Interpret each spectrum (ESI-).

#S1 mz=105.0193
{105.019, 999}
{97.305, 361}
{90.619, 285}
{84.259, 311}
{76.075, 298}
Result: The ion is C3H5O4-. This scan alone may not settle the call. The spectrum may be mixed. Retention 2.8 min. Collision energy 40.

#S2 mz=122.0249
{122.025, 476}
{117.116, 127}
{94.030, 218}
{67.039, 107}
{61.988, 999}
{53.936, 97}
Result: Best ion formula, uncertain: C6H4NO2-. This scan alone may not settle the call. Some main peaks are unassigned, so the spectrum may be mixed. The spectrum may be mixed. Retention 2.6 min. Collision energy 40.

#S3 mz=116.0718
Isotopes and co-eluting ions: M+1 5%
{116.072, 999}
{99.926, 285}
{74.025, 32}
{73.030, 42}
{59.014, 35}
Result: The ion is C5H10NO2-. Retention 2.8 min. Collision energy 40.

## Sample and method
Source: Mus musculus
Acquired on: Thermo Q Exactive Plus Orbitrap
Treatment: untreated
Material: bone marrow-derived macrophages
Genotype: ApoE knockout
Sample: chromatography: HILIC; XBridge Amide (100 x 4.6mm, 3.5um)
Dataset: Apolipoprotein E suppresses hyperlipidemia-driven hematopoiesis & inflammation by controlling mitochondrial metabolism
